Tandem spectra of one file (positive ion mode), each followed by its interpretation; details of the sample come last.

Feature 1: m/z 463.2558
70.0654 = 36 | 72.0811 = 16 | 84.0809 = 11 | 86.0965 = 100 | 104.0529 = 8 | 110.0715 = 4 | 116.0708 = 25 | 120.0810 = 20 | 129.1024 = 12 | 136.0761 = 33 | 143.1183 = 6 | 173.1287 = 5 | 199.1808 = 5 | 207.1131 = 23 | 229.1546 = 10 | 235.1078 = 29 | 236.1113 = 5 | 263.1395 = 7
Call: Ion C23H35N4O6+, likely [M+H]+ of C23H34N4O6; structure open. tR 2.7 min.
Assigned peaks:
263.1395 C14H19N2O3+
235.1078 C12H15N2O3+
229.1546 C11H21N2O3+
207.1131 C11H15N2O2+
199.1808 C11H23N2O+
173.1287 C8H17N2O2+
143.1183 C7H15N2O+
136.0761 C8H10NO+
129.1024 C6H13N2O+
120.0810 C8H10N+
116.0708 C5H10NO2+
110.0715 C5H8N3+
86.0965 C5H12N+
84.0809 C5H10N+
72.0811 C4H10N+
70.0654 C4H8N+

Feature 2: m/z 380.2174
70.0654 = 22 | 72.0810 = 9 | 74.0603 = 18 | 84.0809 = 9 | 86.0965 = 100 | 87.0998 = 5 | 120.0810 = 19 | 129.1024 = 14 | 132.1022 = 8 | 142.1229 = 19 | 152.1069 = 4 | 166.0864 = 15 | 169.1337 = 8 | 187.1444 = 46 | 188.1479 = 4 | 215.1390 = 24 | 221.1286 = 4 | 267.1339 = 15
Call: [M+H]+ of C19H29N3O5; a weak lead is Thr-Ile-Phe, CCC(C)C(NC(=O)C(N)C(C)O)C(=O)NC(Cc1ccccc1)C(=O)O or something close to it. Likely class: Polypeptides. tR 2.7 min.
Chance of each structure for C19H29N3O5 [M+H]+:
Ile-Thr-Phe, CCC(C)C(N)C(=O)NC(C(=O)NC(Cc1ccccc1)C(=O)O)C(C)O: 0.30
Leu-Thr-Phe, CC(C)CC(N)C(=O)NC(C(=O)NC(Cc1ccccc1)C(=O)O)C(C)O: 0.08
Thr-Ile-Phe, CCC(C)C(NC(=O)C(N)C(C)O)C(=O)NC(Cc1ccccc1)C(=O)O: 0.03
other: 0.59
Assigned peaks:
267.1339 C13H19N2O4+
221.1286 C12H17N2O2+
215.1390 C10H19N2O3+
187.1444 C9H19N2O2+
169.1337 C9H17N2O+
166.0864 C9H12NO2+
152.1069 C9H14NO+
142.1229 C8H16NO+
132.1022 C6H14NO2+
129.1024 C6H13N2O+
120.0810 C8H10N+
86.0965 C5H12N+
84.0809 C5H10N+
74.0603 C3H8NO+
72.0810 C4H10N+
70.0654 C4H8N+

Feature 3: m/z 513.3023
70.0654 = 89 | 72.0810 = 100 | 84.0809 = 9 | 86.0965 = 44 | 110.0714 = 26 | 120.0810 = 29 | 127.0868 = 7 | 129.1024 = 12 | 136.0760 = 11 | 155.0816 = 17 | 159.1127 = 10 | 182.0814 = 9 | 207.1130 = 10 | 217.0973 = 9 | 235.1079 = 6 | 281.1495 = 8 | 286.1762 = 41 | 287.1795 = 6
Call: Small ions: 155.0816 C7H11N2O2+, 136.0760 C8H10NO+, 129.1024 C6H13N2O+, 127.0868 C6H11N2O+, 120.0810 C8H10N+, 110.0714 C5H8N3+, 86.0965 C5H12N+, 84.0809 C5H10N+, 72.0810 C4H10N+, 70.0654 C4H8N+. Possible markers: 120.0810 (phenylalanine immonium), 110.0714 (histidine immonium), 86.0965 (leucine or isoleucine immonium). Tentative formulas, best first: C23H41N6O7+ (score 0.08, explains 97%). tR 2.7 min.

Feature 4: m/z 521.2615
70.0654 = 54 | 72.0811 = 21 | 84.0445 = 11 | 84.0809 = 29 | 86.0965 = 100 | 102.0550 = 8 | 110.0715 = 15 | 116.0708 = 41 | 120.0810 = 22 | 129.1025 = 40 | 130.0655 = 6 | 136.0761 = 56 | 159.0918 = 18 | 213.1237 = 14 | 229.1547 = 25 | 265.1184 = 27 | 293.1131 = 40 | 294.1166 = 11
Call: Ion C25H37N4O8+, likely [M+H]+ of C25H36N4O8; structure open. tR 2.7 min.
Assigned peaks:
293.1131 C14H17N2O5+
265.1184 C13H17N2O4+
229.1547 C11H21N2O3+
213.1237 C10H17N2O3+
159.0918 C10H11N2+
136.0761 C8H10NO+
130.0655 C9H8N+
129.1025 C6H13N2O+
120.0810 C8H10N+
116.0708 C5H10NO2+
110.0715 C5H8N3+
102.0550 C4H8NO2+
86.0965 C5H12N+
84.0809 C5H10N+
84.0445 C4H6NO+
72.0811 C4H10N+
70.0654 C4H8N+

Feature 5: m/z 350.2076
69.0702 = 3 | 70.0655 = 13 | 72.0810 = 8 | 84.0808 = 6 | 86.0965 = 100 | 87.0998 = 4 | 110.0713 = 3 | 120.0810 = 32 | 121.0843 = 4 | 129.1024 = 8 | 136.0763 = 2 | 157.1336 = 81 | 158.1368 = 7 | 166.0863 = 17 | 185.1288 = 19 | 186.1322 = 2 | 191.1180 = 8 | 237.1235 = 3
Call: Ion C18H28N3O4+, likely [M+H]+ of C18H27N3O4; structure open. Likely class: Polypeptides. tR 2.7 min.
Chance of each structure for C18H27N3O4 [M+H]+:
Ala-Ile-Phe, CCC(C)C(NC(=O)C(C)N)C(=O)NC(Cc1ccccc1)C(=O)O: 0.08
Leu-Ala-Phe, CC(C)CC(N)C(=O)NC(C)C(=O)NC(Cc1ccccc1)C(=O)O: 0.05
other: 0.87
Assigned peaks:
191.1180 C11H15N2O+
185.1288 C9H17N2O2+
166.0863 C9H12NO2+
157.1336 C8H17N2O+
129.1024 C6H13N2O+
120.0810 C8H10N+
86.0965 C5H12N+
84.0808 C5H10N+
72.0810 C4H10N+
70.0655 C4H8N+

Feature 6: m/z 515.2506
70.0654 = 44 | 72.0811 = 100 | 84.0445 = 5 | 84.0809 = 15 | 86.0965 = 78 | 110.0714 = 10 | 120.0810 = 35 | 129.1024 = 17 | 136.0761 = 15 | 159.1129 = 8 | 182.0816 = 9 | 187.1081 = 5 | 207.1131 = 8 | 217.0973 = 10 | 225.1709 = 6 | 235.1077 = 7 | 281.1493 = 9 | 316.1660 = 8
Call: Best ion formula, uncertain: C24H36N4NaO7+. Another ion of the same compound would help confirm this. tR 2.7 min.
Assigned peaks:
316.1660 C17H22N3O3+
281.1493 C14H21N2O4+
235.1077 C12H15N2O3+
225.1709 C11H21N4O+
217.0973 C12H13N2O2+
207.1131 C11H15N2O2+
187.1081 C8H15N2O3+
182.0816 C9H12NO3+
159.1129 C7H15N2O2+
136.0761 C8H10NO+
129.1024 C6H13N2O+
120.0810 C8H10N+
110.0714 C5H8N3+
86.0965 C5H12N+
84.0809 C5H10N+
84.0445 C4H6NO+
72.0811 C4H10N+
70.0654 C4H8N+

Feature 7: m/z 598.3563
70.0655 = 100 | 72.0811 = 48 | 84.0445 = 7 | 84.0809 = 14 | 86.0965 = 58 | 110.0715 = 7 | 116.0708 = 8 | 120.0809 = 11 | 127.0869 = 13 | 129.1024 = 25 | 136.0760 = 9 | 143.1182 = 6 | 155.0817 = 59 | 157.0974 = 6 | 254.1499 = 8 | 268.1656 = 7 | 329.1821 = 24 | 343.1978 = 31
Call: Small ions: 157.0974 C7H13N2O2+, 155.0817 C7H11N2O2+, 143.1182 C7H15N2O+, 136.0760 C8H10NO+, 129.1024 C6H13N2O+, 127.0869 C6H11N2O+, 120.0809 C8H10N+, 116.0708 C5H10NO2+, 110.0715 C5H8N3+, 86.0965 C5H12N+, 84.0809 C5H10N+, 84.0445 C4H6NO+, 72.0811 C4H10N+, 70.0655 C4H8N+. Possible markers: 86.0965 (leucine or isoleucine immonium), 70.0655 (proline immonium). tR 2.7 min.

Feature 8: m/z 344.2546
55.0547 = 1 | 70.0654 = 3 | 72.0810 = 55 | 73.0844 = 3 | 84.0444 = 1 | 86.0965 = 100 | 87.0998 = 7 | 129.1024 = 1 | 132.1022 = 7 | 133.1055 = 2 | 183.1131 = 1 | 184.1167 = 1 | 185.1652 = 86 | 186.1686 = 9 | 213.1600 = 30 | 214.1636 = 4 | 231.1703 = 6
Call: [M+H]+ of C17H33N3O4; a weak lead is Val-Leu-Ile, CCC(C)C(NC(=O)C(CC(C)C)NC(=O)C(N)C(C)C)C(=O)O or something close to it. Likely class: Polypeptides. tR 2.7 min.
Chance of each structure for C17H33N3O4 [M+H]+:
Val-Ile-Ile, CCC(C)C(NC(=O)C(NC(=O)C(N)C(C)C)C(C)CC)C(=O)O: 0.06
Val-Ile-Leu, CCC(C)C(NC(=O)C(N)C(C)C)C(=O)NC(CC(C)C)C(=O)O: 0.04
Val-Leu-Ile, CCC(C)C(NC(=O)C(CC(C)C)NC(=O)C(N)C(C)C)C(=O)O: 0.03
other: 0.87
Assigned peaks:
231.1703 C11H23N2O3+
213.1600 C11H21N2O2+
185.1652 C10H21N2O+
132.1022 C6H14NO2+
86.0965 C5H12N+
72.0810 C4H10N+

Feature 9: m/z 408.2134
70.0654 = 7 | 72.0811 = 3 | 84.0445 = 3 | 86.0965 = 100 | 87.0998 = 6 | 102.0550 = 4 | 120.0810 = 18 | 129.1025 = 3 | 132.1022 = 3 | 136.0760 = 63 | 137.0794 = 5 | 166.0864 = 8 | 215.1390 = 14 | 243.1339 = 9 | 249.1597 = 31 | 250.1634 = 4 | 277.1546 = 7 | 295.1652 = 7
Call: Ion C20H30N3O6+, likely [M+H]+ of C20H29N3O6; structure open. Likely class: Polypeptides. tR 2.8 min.
Chance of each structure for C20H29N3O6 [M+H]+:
Glu-Leu-Phe, CC(C)CC(NC(=O)C(N)CCC(=O)O)C(=O)NC(Cc1ccccc1)C(=O)O: 0.08
Glu-Ile-Phe, CCC(C)C(NC(=O)C(N)CCC(=O)O)C(=O)NC(Cc1ccccc1)C(=O)O: 0.03
other: 0.89
Assigned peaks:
295.1652 C15H23N2O4+
277.1546 C15H21N2O3+
249.1597 C14H21N2O2+
243.1339 C11H19N2O4+
215.1390 C10H19N2O3+
166.0864 C9H12NO2+
136.0760 C8H10NO+
120.0810 C8H10N+
86.0965 C5H12N+
70.0654 C4H8N+

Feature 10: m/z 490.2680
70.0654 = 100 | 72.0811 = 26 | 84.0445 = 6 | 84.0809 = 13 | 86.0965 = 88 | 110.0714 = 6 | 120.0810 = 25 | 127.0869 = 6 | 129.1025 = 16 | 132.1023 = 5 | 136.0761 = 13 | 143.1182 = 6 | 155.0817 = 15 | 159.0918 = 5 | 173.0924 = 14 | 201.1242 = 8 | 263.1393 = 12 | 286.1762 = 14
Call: Best ion formula, uncertain: C24H36N5O6+. tR 2.8 min.
Assigned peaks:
286.1762 C13H24N3O4+
263.1393 C14H19N2O3+
201.1242 C9H17N2O3+
173.0924 C7H13N2O3+
159.0918 C10H11N2+
155.0817 C7H11N2O2+
143.1182 C7H15N2O+
136.0761 C8H10NO+
132.1023 C6H14NO2+
129.1025 C6H13N2O+
127.0869 C6H11N2O+
120.0810 C8H10N+
110.0714 C5H8N3+
86.0965 C5H12N+
84.0809 C5H10N+
84.0445 C4H6NO+
72.0811 C4H10N+
70.0654 C4H8N+

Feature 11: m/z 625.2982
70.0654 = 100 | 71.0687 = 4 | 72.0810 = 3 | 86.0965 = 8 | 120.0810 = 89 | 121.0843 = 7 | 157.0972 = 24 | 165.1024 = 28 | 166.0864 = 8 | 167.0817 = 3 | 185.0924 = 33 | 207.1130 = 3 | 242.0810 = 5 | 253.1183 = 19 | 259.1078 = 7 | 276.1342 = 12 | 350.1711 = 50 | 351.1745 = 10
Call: [M+H]+ of C31H40N6O8; a weak lead is NC(=O)CCC(NC(=O)C(N)Cc1ccccc1)C(=O)N1CCCC1C(=O)NC(CO)C(=O)NC(Cc1ccccc1)C(=O)O or something close to it. Likely class: Carboxylic acids and derivatives. tR 2.8 min.
Chance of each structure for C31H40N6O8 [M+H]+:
NC(=O)CCC(NC(=O)C(N)Cc1ccccc1)C(=O)N1CCCC1C(=O)NC(CO)C(=O)NC(Cc1ccccc1)C(=O)O: 0.62
other: 0.38
Assigned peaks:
350.1711 C17H24N3O5+
276.1342 C14H18N3O3+
259.1078 C14H15N2O3+
253.1183 C12H17N2O4+
242.0810 C14H12NO3+
185.0924 C8H13N2O3+
166.0864 C9H12NO2+
165.1024 C9H13N2O+
157.0972 C7H13N2O2+
120.0810 C8H10N+
86.0965 C5H12N+
70.0654 C4H8N+

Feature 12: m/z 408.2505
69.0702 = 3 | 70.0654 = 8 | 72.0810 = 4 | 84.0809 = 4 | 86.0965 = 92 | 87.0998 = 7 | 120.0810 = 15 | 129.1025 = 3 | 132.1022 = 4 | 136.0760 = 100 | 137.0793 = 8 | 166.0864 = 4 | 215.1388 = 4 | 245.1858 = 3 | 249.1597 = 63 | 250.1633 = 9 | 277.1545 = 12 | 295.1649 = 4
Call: [M+H]+ of C21H33N3O5; a weak lead is Tyr-Leu-Ile, CCC(C)C(NC(=O)C(CC(C)C)NC(=O)C(N)Cc1ccc(O)cc1)C(=O)O or something close to it. tR 2.8 min.
Assigned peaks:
295.1649 C15H23N2O4+
277.1545 C15H21N2O3+
249.1597 C14H21N2O2+
166.0864 C9H12NO2+
136.0760 C8H10NO+
120.0810 C8H10N+
86.0965 C5H12N+
70.0654 C4H8N+

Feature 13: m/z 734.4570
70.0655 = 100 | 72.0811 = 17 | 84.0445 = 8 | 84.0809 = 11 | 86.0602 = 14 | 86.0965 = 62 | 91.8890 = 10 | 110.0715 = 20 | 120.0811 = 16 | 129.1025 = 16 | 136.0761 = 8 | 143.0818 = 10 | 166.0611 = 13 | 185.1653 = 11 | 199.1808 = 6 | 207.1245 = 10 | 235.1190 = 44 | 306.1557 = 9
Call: Small ions: 143.0818 C6H11N2O2+, 136.0761 C8H10NO+, 129.1025 C6H13N2O+, 120.0811 C8H10N+, 110.0715 C5H8N3+, 86.0965 C5H12N+, 86.0602 C4H8NO+, 84.0809 C5H10N+, 84.0445 C4H6NO+, 72.0811 C4H10N+, 70.0655 C4H8N+. Possible markers: 120.0811 (phenylalanine immonium), 110.0715 (histidine immonium), 86.0965 (leucine or isoleucine immonium). tR 2.8 min.

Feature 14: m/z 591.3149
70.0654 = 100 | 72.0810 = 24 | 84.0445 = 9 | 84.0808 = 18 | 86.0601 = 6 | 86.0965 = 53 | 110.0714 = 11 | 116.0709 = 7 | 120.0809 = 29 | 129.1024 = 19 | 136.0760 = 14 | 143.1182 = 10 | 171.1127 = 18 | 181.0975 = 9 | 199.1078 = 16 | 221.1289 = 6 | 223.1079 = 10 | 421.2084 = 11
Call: Small ions: 143.1182 C7H15N2O+, 136.0760 C8H10NO+, 129.1024 C6H13N2O+, 120.0809 C8H10N+, 116.0709 C5H10NO2+, 110.0714 C5H8N3+, 86.0965 C5H12N+, 86.0601 C4H8NO+, 84.0808 C5H10N+, 84.0445 C4H6NO+, 72.0810 C4H10N+, 70.0654 C4H8N+. Possible markers: 120.0809 (phenylalanine immonium), 86.0965 (leucine or isoleucine immonium), 84.0808 (lysine or pipecolate immonium). tR 2.8 min.

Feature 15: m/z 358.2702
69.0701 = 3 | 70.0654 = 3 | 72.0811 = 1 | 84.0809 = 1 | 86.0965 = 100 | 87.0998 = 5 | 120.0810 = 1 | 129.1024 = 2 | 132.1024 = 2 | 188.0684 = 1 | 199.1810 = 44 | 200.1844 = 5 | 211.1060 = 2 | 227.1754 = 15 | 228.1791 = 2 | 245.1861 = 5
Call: Ion C18H36N3O4+, likely [M+H]+ of C18H35N3O4; structure open. tR 2.8 min.
Chance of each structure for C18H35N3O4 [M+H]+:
Leu-leu-leu, CC(C)CC(N)C(=O)NC(CC(C)C)C(=O)NC(CC(C)C)C(=O)O: 0.15
Ile-Ile-Ile, CCC(C)C(N)C(=O)NC(C(=O)NC(C(=O)O)C(C)CC)C(C)CC: 0.04
other: 0.81
Assigned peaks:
245.1861 C12H25N2O3+
227.1754 C12H23N2O2+
199.1810 C11H23N2O+
86.0965 C5H12N+

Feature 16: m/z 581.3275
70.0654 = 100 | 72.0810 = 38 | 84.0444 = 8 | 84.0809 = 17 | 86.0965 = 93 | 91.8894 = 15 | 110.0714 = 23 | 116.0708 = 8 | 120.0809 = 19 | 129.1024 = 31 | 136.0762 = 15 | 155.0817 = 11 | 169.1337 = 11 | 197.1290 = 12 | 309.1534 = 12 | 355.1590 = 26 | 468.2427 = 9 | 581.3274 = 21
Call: Ion C25H46N6NaO8+, likely [M+Na]+ of C25H46N6O8; structure open. Another ion of the same compound would help confirm this. tR 2.8 min.
Assigned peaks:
581.3274 C25H46N6NaO8+ (precursor)
468.2427 C19H35N5NaO7+
197.1290 C10H17N2O2+
169.1337 C9H17N2O+
155.0817 C7H11N2O2+
136.0762 C8H10NO+
129.1024 C6H13N2O+
120.0809 C8H10N+
116.0708 C5H10NO2+
110.0714 C5H8N3+
86.0965 C5H12N+
84.0809 C5H10N+
84.0444 C4H6NO+
72.0810 C4H10N+
70.0654 C4H8N+

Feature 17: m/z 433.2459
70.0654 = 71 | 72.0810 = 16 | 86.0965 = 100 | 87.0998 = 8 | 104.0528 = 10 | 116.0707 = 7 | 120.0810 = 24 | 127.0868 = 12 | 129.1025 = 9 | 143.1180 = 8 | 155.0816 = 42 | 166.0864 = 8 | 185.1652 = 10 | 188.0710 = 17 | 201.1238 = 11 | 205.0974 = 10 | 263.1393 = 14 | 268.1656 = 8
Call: Best ion formula, uncertain: C22H33N4O5+. tR 2.8 min.
Assigned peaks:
268.1656 C13H22N3O3+
263.1393 C14H19N2O3+
205.0974 C11H13N2O2+
201.1238 C9H17N2O3+
188.0710 C11H10NO2+
185.1652 C10H21N2O+
166.0864 C9H12NO2+
155.0816 C7H11N2O2+
143.1180 C7H15N2O+
129.1025 C6H13N2O+
127.0868 C6H11N2O+
120.0810 C8H10N+
116.0707 C5H10NO2+
86.0965 C5H12N+
72.0810 C4H10N+
70.0654 C4H8N+

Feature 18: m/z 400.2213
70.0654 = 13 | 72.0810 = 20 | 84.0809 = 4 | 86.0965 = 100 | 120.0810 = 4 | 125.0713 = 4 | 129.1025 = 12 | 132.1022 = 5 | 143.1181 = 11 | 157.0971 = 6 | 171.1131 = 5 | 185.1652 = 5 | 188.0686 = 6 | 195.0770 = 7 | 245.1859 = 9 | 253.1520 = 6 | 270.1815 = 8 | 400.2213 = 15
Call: Ion C20H31N3NaO4+, likely [M+Na]+ of C20H31N3O4; structure open. This scan alone may not settle the call. tR 2.8 min.
Assigned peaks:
400.2213 C20H31N3NaO4+ (precursor)
270.1815 C13H24N3O3+
253.1520 C11H22N2NaO3+
245.1859 C12H25N2O3+
195.0770 C9H11N2O3+
188.0686 C9H11NNaO2+
185.1652 C10H21N2O+
171.1131 C8H15N2O2+
157.0971 C7H13N2O2+
143.1181 C7H15N2O+
132.1022 C6H14NO2+
129.1025 C6H13N2O+
120.0810 C8H10N+
86.0965 C5H12N+
84.0809 C5H10N+
72.0810 C4H10N+
70.0654 C4H8N+

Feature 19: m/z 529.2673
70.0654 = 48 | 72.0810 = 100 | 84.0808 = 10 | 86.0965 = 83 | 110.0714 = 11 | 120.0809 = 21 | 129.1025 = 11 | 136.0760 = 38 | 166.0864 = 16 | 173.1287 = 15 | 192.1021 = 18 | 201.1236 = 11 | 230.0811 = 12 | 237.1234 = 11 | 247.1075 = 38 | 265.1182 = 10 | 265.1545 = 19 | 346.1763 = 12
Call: Best ion formula, uncertain: C27H37N4O7+. The call may need more than this one scan. tR 2.8 min.
Assigned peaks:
346.1763 C18H24N3O4+
265.1545 C14H21N2O3+
265.1182 C13H17N2O4+
247.1075 C13H15N2O3+
237.1234 C12H17N2O3+
230.0811 C13H12NO3+
201.1236 C9H17N2O3+
192.1021 C11H14NO2+
173.1287 C8H17N2O2+
166.0864 C9H12NO2+
136.0760 C8H10NO+
129.1025 C6H13N2O+
120.0809 C8H10N+
110.0714 C5H8N3+
86.0965 C5H12N+
84.0808 C5H10N+
72.0810 C4H10N+
70.0654 C4H8N+

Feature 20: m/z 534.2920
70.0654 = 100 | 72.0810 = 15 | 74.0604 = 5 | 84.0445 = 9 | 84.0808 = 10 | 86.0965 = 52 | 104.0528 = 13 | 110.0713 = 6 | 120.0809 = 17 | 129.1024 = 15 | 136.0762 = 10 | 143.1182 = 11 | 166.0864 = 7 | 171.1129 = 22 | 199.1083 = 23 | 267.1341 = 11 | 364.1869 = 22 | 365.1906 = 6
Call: Ion C26H40N5O7+, likely [M+H]+ of C26H39N5O7; structure open. This scan alone may not settle the call. tR 2.9 min.
Assigned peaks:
364.1869 C18H26N3O5+
267.1341 C13H19N2O4+
199.1083 C9H15N2O3+
171.1129 C8H15N2O2+
166.0864 C9H12NO2+
143.1182 C7H15N2O+
136.0762 C8H10NO+
129.1024 C6H13N2O+
120.0809 C8H10N+
110.0713 C5H8N3+
86.0965 C5H12N+
84.0808 C5H10N+
84.0445 C4H6NO+
74.0604 C3H8NO+
72.0810 C4H10N+
70.0654 C4H8N+

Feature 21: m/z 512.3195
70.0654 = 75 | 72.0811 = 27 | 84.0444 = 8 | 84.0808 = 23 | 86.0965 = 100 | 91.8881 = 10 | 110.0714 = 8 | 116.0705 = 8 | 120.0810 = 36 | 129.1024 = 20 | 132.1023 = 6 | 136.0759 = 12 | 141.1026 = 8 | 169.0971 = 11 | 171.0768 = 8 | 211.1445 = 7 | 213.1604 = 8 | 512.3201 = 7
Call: Small ions: 171.0768 C7H11N2O3+, 141.1026 C7H13N2O+, 136.0759 C8H10NO+, 132.1023 C6H14NO2+, 129.1024 C6H13N2O+, 120.0810 C8H10N+, 116.0705 C5H10NO2+, 110.0714 C5H8N3+, 86.0965 C5H12N+, 84.0808 C5H10N+, 84.0444 C4H6NO+, 72.0811 C4H10N+, 70.0654 C4H8N+. Possible markers: 120.0810 (phenylalanine immonium), 86.0965 (leucine or isoleucine immonium), 84.0808 (lysine or pipecolate immonium). tR 2.9 min.

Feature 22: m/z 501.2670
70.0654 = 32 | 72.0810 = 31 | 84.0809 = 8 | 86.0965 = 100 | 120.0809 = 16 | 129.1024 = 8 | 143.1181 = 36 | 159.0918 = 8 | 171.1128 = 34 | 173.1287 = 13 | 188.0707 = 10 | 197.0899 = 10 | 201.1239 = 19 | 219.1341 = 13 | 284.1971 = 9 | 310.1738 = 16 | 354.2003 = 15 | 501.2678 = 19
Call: Best ion formula, uncertain: C24H38N4NaO6+. Another ion of the same compound would help confirm this. tR 2.9 min.
Assigned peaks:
501.2678 C24H38N4NaO6+ (precursor)
354.2003 C15H29N3NaO5+
310.1738 C13H25N3NaO4+
284.1971 C14H26N3O3+
219.1341 C9H19N2O4+
201.1239 C9H17N2O3+
197.0899 C7H14N2NaO3+
188.0707 C11H10NO2+
173.1287 C8H17N2O2+
171.1128 C8H15N2O2+
159.0918 C10H11N2+
143.1181 C7H15N2O+
129.1024 C6H13N2O+
120.0809 C8H10N+
86.0965 C5H12N+
84.0809 C5H10N+
72.0810 C4H10N+
70.0654 C4H8N+

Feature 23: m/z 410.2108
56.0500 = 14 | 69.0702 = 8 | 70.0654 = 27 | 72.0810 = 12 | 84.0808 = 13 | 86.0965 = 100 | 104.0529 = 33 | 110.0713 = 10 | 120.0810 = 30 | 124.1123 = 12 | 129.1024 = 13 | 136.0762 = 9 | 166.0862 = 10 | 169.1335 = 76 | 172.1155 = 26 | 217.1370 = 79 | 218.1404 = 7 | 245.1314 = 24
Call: [M+H]+ of C20H31N3O4S; a weak lead is Ile-Met-Phe, CCC(C)C(N)C(=O)NC(CCSC)C(=O)NC(Cc1ccccc1)C(=O)O or something close to it. tR 2.9 min.
Chance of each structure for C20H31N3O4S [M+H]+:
Ile-Met-Phe, CCC(C)C(N)C(=O)NC(CCSC)C(=O)NC(Cc1ccccc1)C(=O)O: 0.12
Leu-Met-Phe, CSCCC(NC(=O)C(N)CC(C)C)C(=O)NC(Cc1ccccc1)C(=O)O: 0.07
other: 0.81
Assigned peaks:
245.1314 C11H21N2O2S+
217.1370 C10H21N2OS+
172.1155 C9H18NS+
169.1335 C9H17N2O+
166.0862 C9H12NO2+
136.0762 C8H10NO+
129.1024 C6H13N2O+
124.1123 C8H14N+
120.0810 C8H10N+
110.0713 C5H8N3+
104.0529 C4H10NS+
86.0965 C5H12N+
84.0808 C5H10N+
72.0810 C4H10N+
70.0654 C4H8N+
69.0702 C5H9+
56.0500 C3H6N+

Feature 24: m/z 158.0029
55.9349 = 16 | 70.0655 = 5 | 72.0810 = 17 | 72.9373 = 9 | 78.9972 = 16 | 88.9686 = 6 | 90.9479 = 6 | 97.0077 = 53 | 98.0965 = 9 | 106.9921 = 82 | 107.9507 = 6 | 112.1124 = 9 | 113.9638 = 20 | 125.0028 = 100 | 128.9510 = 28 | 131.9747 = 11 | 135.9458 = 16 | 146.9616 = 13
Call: No annotation. tR 3.0 min.

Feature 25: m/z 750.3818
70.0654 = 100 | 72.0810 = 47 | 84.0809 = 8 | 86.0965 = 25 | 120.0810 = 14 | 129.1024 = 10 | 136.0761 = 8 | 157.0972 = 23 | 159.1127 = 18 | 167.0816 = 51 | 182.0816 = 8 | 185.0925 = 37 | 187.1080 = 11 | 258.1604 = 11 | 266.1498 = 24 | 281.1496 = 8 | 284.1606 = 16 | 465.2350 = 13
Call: Ion C38H52N7O9+, likely [M+H]+ of C38H51N7O9; structure open. tR 3.0 min.
Chance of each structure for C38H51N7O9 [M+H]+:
CC(C)C(N)C(=O)NC(Cc1c[nH]c2ccccc12)C(=O)N1CCCC1C(=O)NC(CO)C(=O)NC(C(=O)NC(Cc1ccc(O)cc1)C(=O)O)C(C)C (in silico): 0.11
CC(C)C(NC(=O)C(CO)NC(=O)C1CCCN1C(=O)C(NC(=O)C(N)Cc1c[nH]c2ccccc12)C(C)C)C(=O)NC(Cc1ccc(O)cc1)C(=O)O: 0.04
other: 0.85
Assigned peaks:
465.2350 C22H33N4O7+
284.1606 C13H22N3O4+
281.1496 C14H21N2O4+
266.1498 C13H20N3O3+
258.1604 C15H20N3O+
187.1080 C8H15N2O3+
185.0925 C8H13N2O3+
182.0816 C9H12NO3+
167.0816 C8H11N2O2+
159.1127 C7H15N2O2+
157.0972 C7H13N2O2+
136.0761 C8H10NO+
129.1024 C6H13N2O+
120.0810 C8H10N+
86.0965 C5H12N+
84.0809 C5H10N+
72.0810 C4H10N+
70.0654 C4H8N+

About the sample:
Organism or sample type: Escherichia coli
Mass spectrometer: Q Exactive
Preparation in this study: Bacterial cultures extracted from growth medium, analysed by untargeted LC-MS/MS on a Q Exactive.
Material: bacterial culture
Time: 72 h
Treatment: no bile acids (control)
Strain: G000008865 | Escherichia coli Nissle 1917
Data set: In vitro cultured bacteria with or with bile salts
